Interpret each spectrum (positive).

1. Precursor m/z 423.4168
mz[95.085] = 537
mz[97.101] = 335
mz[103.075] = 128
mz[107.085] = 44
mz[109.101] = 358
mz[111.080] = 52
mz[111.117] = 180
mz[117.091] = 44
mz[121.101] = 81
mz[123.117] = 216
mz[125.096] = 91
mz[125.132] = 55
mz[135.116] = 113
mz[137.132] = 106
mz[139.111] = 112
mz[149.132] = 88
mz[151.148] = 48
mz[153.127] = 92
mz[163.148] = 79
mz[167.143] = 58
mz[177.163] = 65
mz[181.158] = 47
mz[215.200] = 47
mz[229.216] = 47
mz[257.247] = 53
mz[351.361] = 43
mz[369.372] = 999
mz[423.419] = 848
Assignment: Candidate ion formulas, none certain: C28H55O2+ 0.85. Under C28H55O2+: assigned ions: 369.372 C24H49O2+, 351.361 C24H47O+, 257.247 C16H33O2+, 229.216 C14H29O2+, 215.200 C13H27O2+, 181.158 C12H21O+, 177.163 C13H21+, 167.143 C11H19O+, 163.148 C12H19+, 153.127 C10H17O+, 151.148 C11H19+, 149.132 C11H17+, 139.111 C9H15O+, 137.132 C10H17+, 135.116 C10H15+, 125.132 C9H17+, 125.096 C8H13O+, 123.117 C9H15+, 121.101 C9H13+, 117.091 C6H13O2+, 111.117 C8H15+, 111.080 C7H11O+, 109.101 C8H13+, 107.085 C8H11+, 103.075 C5H11O2+, 97.101 C7H13+, 95.085 C7H11+. RT = 57.6 min

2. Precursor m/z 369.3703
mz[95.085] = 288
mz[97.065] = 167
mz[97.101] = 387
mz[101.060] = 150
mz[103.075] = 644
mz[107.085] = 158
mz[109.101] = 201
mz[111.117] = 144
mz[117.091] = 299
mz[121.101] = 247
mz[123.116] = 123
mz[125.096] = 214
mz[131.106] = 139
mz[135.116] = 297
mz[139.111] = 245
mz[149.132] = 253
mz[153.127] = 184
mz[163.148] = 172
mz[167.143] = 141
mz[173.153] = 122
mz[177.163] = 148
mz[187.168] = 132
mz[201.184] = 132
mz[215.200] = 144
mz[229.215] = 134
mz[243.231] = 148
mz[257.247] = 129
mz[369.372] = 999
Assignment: Ion formula probably C24H49O2+. Class: Fatty Acyls. RT = 57.7 min.
Peak assignments: 369.372 = C24H49O2+ (precursor); 257.247 = C16H33O2+; 243.231 = C15H31O2+; 229.215 = C14H29O2+; 215.200 = C13H27O2+; 201.184 = C12H25O2+; 187.168 = C11H23O2+; 177.163 = C13H21+; 173.153 = C10H21O2+; 167.143 = C11H19O+; 163.148 = C12H19+; 153.127 = C10H17O+; 149.132 = C11H17+; 139.111 = C9H15O+; 135.116 = C10H15+; 131.106 = C7H15O2+; 125.096 = C8H13O+; 123.116 = C9H15+; 121.101 = C9H13+; 117.091 = C6H13O2+; 111.117 = C8H15+; 109.101 = C8H13+; 107.085 = C8H11+; 103.075 = C5H11O2+; 101.060 = C5H9O2+; 97.101 = C7H13+; 97.065 = C6H9O+; 95.085 = C7H11+

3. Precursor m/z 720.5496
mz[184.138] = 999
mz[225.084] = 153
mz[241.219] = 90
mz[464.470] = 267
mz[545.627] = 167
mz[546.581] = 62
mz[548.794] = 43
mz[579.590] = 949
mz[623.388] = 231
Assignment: Ion formula probably C39H79NO8P+. This scan alone may not settle the call. RT = 57.8 min

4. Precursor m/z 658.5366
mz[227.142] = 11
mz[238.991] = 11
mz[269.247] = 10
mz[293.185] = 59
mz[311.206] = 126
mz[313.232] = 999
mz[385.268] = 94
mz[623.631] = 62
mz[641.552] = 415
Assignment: Composition C41H72NO5+; not identified further. This scan alone may not settle the call. Some main peaks are unassigned, so the spectrum may be mixed. RT = 57.9 min

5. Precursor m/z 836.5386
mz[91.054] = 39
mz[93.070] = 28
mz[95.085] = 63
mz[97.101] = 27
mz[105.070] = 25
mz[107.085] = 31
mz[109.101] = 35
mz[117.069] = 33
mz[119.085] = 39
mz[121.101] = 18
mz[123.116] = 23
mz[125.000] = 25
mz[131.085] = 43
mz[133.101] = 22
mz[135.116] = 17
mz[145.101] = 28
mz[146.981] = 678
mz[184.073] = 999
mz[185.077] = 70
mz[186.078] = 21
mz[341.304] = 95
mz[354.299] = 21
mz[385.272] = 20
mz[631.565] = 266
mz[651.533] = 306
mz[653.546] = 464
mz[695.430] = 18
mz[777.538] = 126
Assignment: A weak lead: PS 40:6, C46H78NO10P, [M+H]+. RT = 57.9 min.
Peak assignments: 777.538 = C45H78O8P+ (CHNO2 lost); 653.546 = C43H73O4+; 631.565 = C41H75O4+; 341.304 = C21H41O3+; 184.073 = C5H15NO4P+; 131.085 = C10H11+; 95.085 = C7H11+

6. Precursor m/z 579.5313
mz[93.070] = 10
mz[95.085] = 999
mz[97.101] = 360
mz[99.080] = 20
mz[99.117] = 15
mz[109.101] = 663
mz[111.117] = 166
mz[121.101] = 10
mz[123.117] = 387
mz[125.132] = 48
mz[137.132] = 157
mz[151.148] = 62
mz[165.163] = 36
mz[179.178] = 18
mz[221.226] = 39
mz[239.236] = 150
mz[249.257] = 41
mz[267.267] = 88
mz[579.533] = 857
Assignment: Ion formula probably C37H71O4+. RT = 57.9 min.
Peak assignments: 579.533 = C37H71O4+ (precursor); 267.267 = C18H35O+; 249.257 = C18H33+; 239.236 = C16H31O+; 151.148 = C11H19+; 137.132 = C10H17+; 125.132 = C9H17+; 123.117 = C9H15+; 111.117 = C8H15+; 109.101 = C8H13+; 97.101 = C7H13+; 95.085 = C7H11+

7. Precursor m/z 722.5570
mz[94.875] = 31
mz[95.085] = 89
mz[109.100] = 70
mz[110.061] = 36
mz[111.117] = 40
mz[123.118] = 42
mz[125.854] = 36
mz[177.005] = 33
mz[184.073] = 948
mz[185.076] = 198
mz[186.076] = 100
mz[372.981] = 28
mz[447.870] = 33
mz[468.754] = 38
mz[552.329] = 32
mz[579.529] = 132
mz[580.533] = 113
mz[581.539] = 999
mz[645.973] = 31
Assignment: Ion formula probably C39H79NO8P+. What was isolated is the M+2 isotope of that ion. RT = 57.9 min

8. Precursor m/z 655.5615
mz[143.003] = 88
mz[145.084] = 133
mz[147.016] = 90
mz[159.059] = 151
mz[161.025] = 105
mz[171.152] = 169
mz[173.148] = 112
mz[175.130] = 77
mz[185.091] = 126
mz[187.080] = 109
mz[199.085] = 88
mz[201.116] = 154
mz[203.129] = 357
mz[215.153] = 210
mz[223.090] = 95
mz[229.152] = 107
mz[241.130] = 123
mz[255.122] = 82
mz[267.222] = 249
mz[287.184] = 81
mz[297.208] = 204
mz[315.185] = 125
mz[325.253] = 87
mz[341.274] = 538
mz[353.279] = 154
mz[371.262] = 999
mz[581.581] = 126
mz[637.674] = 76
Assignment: Composition C43H75O4+; not identified further. This scan alone may not settle the call. RT = 58.0 min

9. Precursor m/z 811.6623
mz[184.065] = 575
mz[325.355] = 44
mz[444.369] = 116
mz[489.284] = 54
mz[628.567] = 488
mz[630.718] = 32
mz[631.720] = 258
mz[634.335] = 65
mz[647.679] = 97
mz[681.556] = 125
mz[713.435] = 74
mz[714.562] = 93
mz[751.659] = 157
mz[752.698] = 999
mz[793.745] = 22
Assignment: Ion formula probably C45H93N2NaO6P+. This scan alone may not settle the call. RT = 58.0 min

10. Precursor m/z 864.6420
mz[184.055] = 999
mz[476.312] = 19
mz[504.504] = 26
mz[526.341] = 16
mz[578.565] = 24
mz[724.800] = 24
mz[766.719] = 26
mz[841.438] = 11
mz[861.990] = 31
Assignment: Composition C50H91NO8P+; not identified further. This scan alone may not settle the call. Some main peaks are unassigned, so the spectrum may be mixed. RT = 58.0 min

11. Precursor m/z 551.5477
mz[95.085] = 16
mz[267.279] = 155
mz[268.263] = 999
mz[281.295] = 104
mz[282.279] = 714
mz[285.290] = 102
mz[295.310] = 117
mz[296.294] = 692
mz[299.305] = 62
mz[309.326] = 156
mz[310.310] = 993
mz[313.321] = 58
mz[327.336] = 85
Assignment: [M+H]+ of C35H70N2O2; a weak lead is N-[2-(hexadecanoylamino)ethyl]heptadecanamide, CCCCCCCCCCCCCCCCC(=O)NCCNC(=O)CCCCCCCCCCCCCCC or something close to it. RT = 58.1 min.
Peak assignments: 327.336 = C20H43N2O+; 313.321 = C19H41N2O+; 310.310 = C20H40NO+; 309.326 = C20H41N2+; 299.305 = C18H39N2O+; 296.294 = C19H38NO+; 295.310 = C19H39N2+; 285.290 = C17H37N2O+; 282.279 = C18H36NO+; 281.295 = C18H37N2+; 268.263 = C17H34NO+; 267.279 = C17H35N2+
Structure candidates for C35H70N2O2 [M+H]+, most likely first: N-[2-(hexadecanoylamino)ethyl]heptadecanamide, CCCCCCCCCCCCCCCCC(=O)NCCNC(=O)CCCCCCCCCCCCCCC: 0.56; N-[3-(hexadecanoylamino)propyl]hexadecanamide, CCCCCCCCCCCCCCCC(=O)NCCCNC(=O)CCCCCCCCCCCCCCC: 0.08; something else: 0.36

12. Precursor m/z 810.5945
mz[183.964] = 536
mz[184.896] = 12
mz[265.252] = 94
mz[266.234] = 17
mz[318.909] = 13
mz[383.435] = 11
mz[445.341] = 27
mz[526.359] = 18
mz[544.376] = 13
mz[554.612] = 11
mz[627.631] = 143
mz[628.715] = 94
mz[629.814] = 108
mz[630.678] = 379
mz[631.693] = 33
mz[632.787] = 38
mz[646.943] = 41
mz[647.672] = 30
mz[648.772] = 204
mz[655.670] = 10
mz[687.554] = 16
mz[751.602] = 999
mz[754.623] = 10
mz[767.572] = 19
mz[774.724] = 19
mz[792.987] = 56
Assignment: Ion formula probably C46H85NO8P+. This scan alone may not settle the call. RT = 58.2 min

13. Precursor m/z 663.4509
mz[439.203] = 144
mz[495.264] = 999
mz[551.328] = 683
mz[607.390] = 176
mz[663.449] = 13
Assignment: Likely Tris(2,4-di-tert-butylphenyl)phosphate, CC(C)(C)c1ccc(OP(=O)(Oc2ccc(C(C)(C)C)cc2C(C)(C)C)Oc2ccc(C(C)(C)C)cc2C(C)(C)C)c(C(C)(C)C)c1 (C42H63O4P, [M+H]+). RT = 58.2 min.
Peak assignments: 663.449 = C42H64O4P+ (precursor); 607.390 = C38H56O4P+ (C4H8 lost); 551.328 = C34H48O4P+; 495.264 = C30H40O4P+; 439.203 = C26H32O4P+
Structure candidates for C42H63O4P [M+H]+, most likely first: Tris(2,4-di-tert-butylphenyl)phosphate, CC(C)(C)c1ccc(OP(=O)(Oc2ccc(C(C)(C)C)cc2C(C)(C)C)Oc2ccc(C(C)(C)C)cc2C(C)(C)C)c(C(C)(C)C)c1: 0.80; tris(3,5-ditert-butylphenyl) phosphate, CC(C)(C)c1cc(OP(=O)(Oc2cc(C(C)(C)C)cc(C(C)(C)C)c2)Oc2cc(C(C)(C)C)cc(C(C)(C)C)c2)cc(C(C)(C)C)c1: 0.04; something else: 0.16

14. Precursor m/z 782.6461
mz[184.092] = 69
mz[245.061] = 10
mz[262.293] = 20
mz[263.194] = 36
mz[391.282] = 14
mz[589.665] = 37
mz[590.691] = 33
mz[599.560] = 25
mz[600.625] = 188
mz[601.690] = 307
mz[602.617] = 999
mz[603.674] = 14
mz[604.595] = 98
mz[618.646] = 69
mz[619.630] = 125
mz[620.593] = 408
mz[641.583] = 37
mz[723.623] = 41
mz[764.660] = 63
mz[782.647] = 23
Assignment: Ion formula probably C46H88NO8+. This scan alone may not settle the call. RT = 58.2 min

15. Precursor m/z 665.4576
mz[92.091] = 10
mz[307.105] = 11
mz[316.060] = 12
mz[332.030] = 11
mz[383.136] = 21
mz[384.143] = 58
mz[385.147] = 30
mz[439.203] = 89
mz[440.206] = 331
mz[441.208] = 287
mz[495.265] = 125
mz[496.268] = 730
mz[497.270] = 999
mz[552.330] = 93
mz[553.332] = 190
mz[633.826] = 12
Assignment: Ion formula probably C42H64O4P+. What was isolated is the M+2 isotope of that ion. RT = 58.3 min

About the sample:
Source: Mus musculus
Mass spectrometer: LTQ Orbitrap Velos
Material: brain cortex
Strain: C57BL/6J
Time: 1 days
Method: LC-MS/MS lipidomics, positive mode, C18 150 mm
Extract: MPLEx chloroform/methanol, lipid phase
Treatment: West Nile virus E218A mutant
Study: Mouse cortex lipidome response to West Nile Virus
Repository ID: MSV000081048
